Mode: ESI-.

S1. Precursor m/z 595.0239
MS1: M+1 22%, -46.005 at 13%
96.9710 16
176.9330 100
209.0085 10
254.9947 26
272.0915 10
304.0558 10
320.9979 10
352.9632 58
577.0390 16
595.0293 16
Reads as inorganic or metal-containing ion. Estimated probability 0.80. RT = 486 s

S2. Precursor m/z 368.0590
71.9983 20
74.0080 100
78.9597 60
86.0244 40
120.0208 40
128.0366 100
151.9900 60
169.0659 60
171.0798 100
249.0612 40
Tentatively NC(CCC(=O)NC(CSSCC(N)C(=O)O)C(=O)O)C(=O)O (C11H19N3O7S2, [M-H]-). Likely class: Carboxylic acids and derivatives. Estimated probability 0.61. RT = 486 s.
Chance of each structure for C11H19N3O7S2 [M-H]-: NC(CCC(=O)NC(CSSCC(N)C(=O)O)C(=O)O)C(=O)O, p=61%; gamma-glutamylcystine, NC(CCC(=O)C(SSCC(N)C(=O)O)C(N)C(=O)O)C(=O)O, p=5%; not listed, p=34%
Assigned peaks: 74.0080 C2H4NS-; 86.0244 C3H4NO2-; 128.0366 C5H6NO3-; 169.0659 C4H13N2O3S- (C7H5NO4S lost); 249.0612 C10H17O3S2- (CHN3O4 lost)

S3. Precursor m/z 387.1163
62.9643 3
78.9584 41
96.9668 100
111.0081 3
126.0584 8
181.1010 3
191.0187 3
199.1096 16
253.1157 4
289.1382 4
Likely formula C12H25N2O10P ([M-H]-, ion C12H24N2O10P-). Much of the strong signal is not assigned to this ion. RT = 486 s

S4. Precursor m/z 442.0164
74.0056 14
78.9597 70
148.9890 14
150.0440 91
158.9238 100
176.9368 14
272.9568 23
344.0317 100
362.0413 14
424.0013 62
[M-H]- of C10H15N5O11P2, probably Guanosine diphosphate, Nc1nc(=O)c2ncn(C3OC(COP(=O)(O)OP(=O)(O)O)C(O)C3O)c2[nH]1. Likely class: Purine nucleotides. Estimated probability 0.76. RT = 486 s.
Chance of each structure for C10H15N5O11P2 [M-H]-: Guanosine diphosphate, Nc1nc(=O)c2ncn(C3OC(COP(=O)(O)OP(=O)(O)O)C(O)C3O)c2[nH]1, p=76%; not listed, p=24%
Assigned peaks: 78.9597 O3P- metaphosphate

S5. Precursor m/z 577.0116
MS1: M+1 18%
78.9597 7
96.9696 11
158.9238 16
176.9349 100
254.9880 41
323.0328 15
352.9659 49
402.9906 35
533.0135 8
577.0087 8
Likely formula C15H20N2O18P2 ([M-H]-, ion C15H19N2O18P2-). Estimated probability 0.89. RT = 486 s.
Chance of each structure for C15H20N2O18P2 [M-H]-: O=CC(COP(=O)(O)OP(=O)(O)OC1OC(C(=O)O)C(O)C(O)C1O)OC(C=O)n1ccc(=O)[nH]c1=O, p=13%; O=C(O)C1OC(OP(=O)(O)OP(=O)(O)OCC2OC(n3ccc(=O)[nH]c3=O)C(O)C2O)C(O)C(O)C1=O (in silico), p=13%; not listed, p=74%
Assigned peaks: 78.9597 O3P-; 96.9696 H2O4P-; 577.0087 C15H19N2O18P2- precursor

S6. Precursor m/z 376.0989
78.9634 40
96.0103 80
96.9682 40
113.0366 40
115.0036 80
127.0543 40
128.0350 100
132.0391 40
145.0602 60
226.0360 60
Tentative composition C13H18N3O10-. Estimated probability 0.59. RT = 487 s.
Chance of each structure for C13H19N3O10 [M-H]-: Glu-Asp-Asp, NC(CCC(=O)O)C(=O)NC(CC(=O)O)C(=O)NC(CC(=O)O)C(=O)O, p=14%; Asp-Asp-Glu, NC(CC(=O)O)C(=O)NC(CC(=O)O)C(=O)NC(CCC(=O)O)C(=O)O, p=11%; Asp-Glu-Asp, NC(CC(=O)O)C(=O)NC(CCC(=O)O)C(=O)NC(CC(=O)O)C(=O)O, p=9%; not listed, p=66%
Assigned peaks: 96.0103 C4H2NO2-; 113.0366 C4H5N2O2-; 115.0036 C4H3O4-; 127.0543 C10H7-; 128.0350 C5H6NO3-; 226.0360 C9H8NO6- (C4H10N2O4 lost)

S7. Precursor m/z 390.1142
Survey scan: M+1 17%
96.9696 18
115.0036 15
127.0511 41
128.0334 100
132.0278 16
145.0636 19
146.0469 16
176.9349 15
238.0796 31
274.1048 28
Composition C14H20N3O10-; not identified further. Estimated probability 0.93. RT = 487 s.
Assigned peaks: 115.0036 C4H3O4-; 127.0511 C5H7N2O2-; 146.0469 C5H8NO4-; 274.1048 C10H16N3O6- (C4H4O4 lost)

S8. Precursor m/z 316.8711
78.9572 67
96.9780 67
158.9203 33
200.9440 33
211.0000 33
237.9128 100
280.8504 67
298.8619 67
Reads as inorganic or metal-containing ion. Estimated probability 0.65. RT = 488 s

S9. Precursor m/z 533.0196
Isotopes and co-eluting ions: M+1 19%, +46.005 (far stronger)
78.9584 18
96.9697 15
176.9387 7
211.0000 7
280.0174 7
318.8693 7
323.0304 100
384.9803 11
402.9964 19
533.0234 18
Likely formula C14H20N2O16P2 ([M-H]-, ion C14H19N2O16P2-). RT = 488 s

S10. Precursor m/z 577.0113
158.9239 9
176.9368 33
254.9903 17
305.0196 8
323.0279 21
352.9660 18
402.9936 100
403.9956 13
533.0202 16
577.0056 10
Likely formula C15H20N2O18P2 ([M-H]-, ion C15H19N2O18P2-). Estimated probability 0.86. RT = 488 s.
Chance of each structure for C15H20N2O18P2 [M-H]-: O=CC(COP(=O)(O)OP(=O)(O)OC1OC(C(=O)O)C(O)C(O)C1O)OC(C=O)n1ccc(=O)[nH]c1=O, p=13%; O=C(O)C1OC(OP(=O)(O)OP(=O)(O)OCC2OC(n3ccc(=O)[nH]c3=O)C(O)C2O)C(O)C(O)C1=O (in silico), p=13%; not listed, p=74%
Assigned peaks: 533.0202 C14H19N2O16P2- (CO2 lost); 577.0056 C15H19N2O18P2- precursor

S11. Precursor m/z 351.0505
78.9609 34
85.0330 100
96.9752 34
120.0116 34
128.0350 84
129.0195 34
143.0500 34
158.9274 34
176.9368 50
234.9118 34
Tentative composition C12H16O10P-. A better scan would help confirm this. Much of the strong signal is not assigned to this ion. RT = 488 s

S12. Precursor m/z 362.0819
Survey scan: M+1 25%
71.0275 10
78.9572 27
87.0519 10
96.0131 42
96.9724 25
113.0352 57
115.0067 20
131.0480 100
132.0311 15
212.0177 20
Likely formula C12H17N3O10 ([M-H]-, ion C12H16N3O10-). A better scan would help confirm this. Estimated probability 0.92. RT = 489 s.
Chance of each structure for C12H17N3O10 [M-H]-: Asp-Asp-Asp, NC(CC(=O)O)C(=O)NC(CC(=O)O)C(=O)NC(CC(=O)O)C(=O)O, p=41%; not listed, p=59%
Assigned peaks: 113.0352 C4H5N2O2-; 132.0311 C4H6NO4-

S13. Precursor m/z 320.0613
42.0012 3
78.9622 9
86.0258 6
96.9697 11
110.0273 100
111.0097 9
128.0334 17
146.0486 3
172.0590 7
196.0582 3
Tentative composition C11H14NO10-. Another ion of the same compound would help confirm this. Much of the strong signal is not assigned to this ion. RT = 490 s

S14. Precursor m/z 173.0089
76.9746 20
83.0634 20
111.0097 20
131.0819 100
Tentative composition C6H5O6-. Much of the strong signal is not assigned to this ion. RT = 490 s

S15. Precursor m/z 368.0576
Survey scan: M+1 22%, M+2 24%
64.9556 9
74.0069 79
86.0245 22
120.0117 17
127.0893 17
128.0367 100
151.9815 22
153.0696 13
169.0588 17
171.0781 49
Tentatively NC(CCC(=O)NC(CSSCC(N)C(=O)O)C(=O)O)C(=O)O (C11H19N3O7S2, [M-H]-). Estimated probability 0.63. RT = 490 s.
Chance of each structure for C11H19N3O7S2 [M-H]-: NC(CCC(=O)NC(CSSCC(N)C(=O)O)C(=O)O)C(=O)O, p=63%; gamma-glutamylcystine, NC(CCC(=O)C(SSCC(N)C(=O)O)C(N)C(=O)O)C(=O)O, p=5%; not listed, p=32%
Assigned peaks: 74.0069 C2H4NS-; 86.0245 C3H4NO2-; 120.0117 C3H6NO2S-; 128.0367 C5H6NO3-; 153.0696 C4H13N2O2S-; 171.0781 C7H11N2O3- (C4H7NO4S2 lost)

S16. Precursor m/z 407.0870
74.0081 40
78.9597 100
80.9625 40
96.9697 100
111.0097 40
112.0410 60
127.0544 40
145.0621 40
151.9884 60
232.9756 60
Low-mass fragments fit 112.0410 C5H6NO2-, 111.0097 C5H3O3-. Formula: undetermined. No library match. The spectrum may be mixed. RT = 491 s

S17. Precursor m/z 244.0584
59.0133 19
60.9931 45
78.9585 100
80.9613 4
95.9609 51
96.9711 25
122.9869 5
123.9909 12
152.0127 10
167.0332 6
Low-mass fragments fit 59.0133 C2H3O2-. Candidate ion formulas, none certain: C6H15NO7P-, score 0.44. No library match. RT = 493 s

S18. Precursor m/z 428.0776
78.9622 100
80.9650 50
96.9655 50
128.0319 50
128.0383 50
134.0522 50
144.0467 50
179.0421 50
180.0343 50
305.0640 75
Tentative composition C13H22N3O9S2-. Another ion of the same compound would help confirm this. Estimated probability 0.57. RT = 493 s.
Assigned peaks: 80.9650 HO3S-; 144.0467 C9H6NO-; 180.0343 C5H10NO4S-

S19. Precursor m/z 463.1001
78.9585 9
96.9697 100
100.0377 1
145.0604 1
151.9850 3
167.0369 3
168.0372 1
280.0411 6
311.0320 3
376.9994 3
Formula: undetermined. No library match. RT = 493 s

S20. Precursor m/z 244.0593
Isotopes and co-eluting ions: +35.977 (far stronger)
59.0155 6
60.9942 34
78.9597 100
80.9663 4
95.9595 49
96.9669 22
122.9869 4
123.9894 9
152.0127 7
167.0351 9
Tentative composition C6H15NO7P-. Another ion of the same compound would help confirm this. Estimated probability 0.55. RT = 494 s.
Assigned peaks: 60.9942 CHO3- (C5H14NO4P lost); 78.9597 O3P- (C6H15NO4 lost); 152.0127 C3H7NO4P- (C3H8O3 lost)

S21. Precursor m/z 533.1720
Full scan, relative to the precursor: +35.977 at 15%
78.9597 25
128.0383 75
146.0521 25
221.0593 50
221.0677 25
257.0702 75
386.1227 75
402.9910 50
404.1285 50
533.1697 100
Tentative composition C20H29N4O13-. Another ion of the same compound would help confirm this. Estimated probability 0.58. RT = 494 s

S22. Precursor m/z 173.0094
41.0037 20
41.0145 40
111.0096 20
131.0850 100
Composition C6H5O6-; not identified further. Another ion of the same compound would help confirm this. Much of the strong signal is not assigned to this ion. RT = 494 s

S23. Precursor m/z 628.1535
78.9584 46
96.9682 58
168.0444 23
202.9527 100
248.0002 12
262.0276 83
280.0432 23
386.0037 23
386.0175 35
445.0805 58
Candidate ion formulas, none certain: C23H36NO15P2-, score 0.11. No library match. RT = 495 s

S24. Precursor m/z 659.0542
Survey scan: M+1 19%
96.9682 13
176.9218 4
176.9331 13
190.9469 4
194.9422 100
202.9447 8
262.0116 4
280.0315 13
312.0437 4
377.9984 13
Reads as inorganic or metal-containing ion. Estimated probability 0.65. RT = 495 s

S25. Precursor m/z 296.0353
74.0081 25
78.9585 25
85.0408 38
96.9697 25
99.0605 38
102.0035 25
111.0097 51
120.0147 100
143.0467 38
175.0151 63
Reads as inorganic or metal-containing ion. A better scan would help confirm this. Estimated probability 0.78. RT = 496 s

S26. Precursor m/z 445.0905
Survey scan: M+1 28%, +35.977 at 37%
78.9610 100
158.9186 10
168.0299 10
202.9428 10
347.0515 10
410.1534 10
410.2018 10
Reads as inorganic or metal-containing ion. A better scan would help confirm this. Estimated probability 0.78. RT = 496 s

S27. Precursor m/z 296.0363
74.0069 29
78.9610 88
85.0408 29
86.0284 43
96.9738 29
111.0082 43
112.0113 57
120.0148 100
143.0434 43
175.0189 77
Tentative composition C8H14N3O5S2-. Estimated probability 0.61. RT = 497 s.
Assigned peaks: 74.0069 C2H4NS-; 85.0408 C3H5N2O-; 96.9738 C4HOS- (C4H13N3O4S lost); 111.0082 C5H3O3- (C3H11N3O2S2 lost); 175.0189 C5H7N2O3S- (C3H7NO2S lost)

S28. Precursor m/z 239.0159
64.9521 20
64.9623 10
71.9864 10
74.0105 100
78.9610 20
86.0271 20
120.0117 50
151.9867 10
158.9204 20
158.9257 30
[M-H]- of C6H12N2O4S2, probably Cystine, NC(CSSCC(N)C(=O)O)C(=O)O. Much of the strong signal is not assigned to this ion. RT = 500 s

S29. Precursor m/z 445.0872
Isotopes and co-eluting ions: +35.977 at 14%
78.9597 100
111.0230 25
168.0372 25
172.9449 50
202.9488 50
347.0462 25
Reads as inorganic or metal-containing ion. Estimated probability 0.65. RT = 500 s

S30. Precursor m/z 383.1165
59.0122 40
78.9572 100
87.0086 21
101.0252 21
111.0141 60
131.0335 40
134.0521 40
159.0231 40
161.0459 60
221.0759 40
Tentative composition C14H23O12-. A better scan would help confirm this. Much of the strong signal is not assigned to this ion. The spectrum may be mixed. RT = 508 s

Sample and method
Source: Homo sapiens
MS platform: ABI Sciex 6600 TripleTOF
Preparation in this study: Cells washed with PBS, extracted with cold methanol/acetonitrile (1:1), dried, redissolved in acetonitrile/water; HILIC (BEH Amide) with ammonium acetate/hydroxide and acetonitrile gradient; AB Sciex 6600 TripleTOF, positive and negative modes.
Material: Cultured cells
Genotype: wild type
Strain: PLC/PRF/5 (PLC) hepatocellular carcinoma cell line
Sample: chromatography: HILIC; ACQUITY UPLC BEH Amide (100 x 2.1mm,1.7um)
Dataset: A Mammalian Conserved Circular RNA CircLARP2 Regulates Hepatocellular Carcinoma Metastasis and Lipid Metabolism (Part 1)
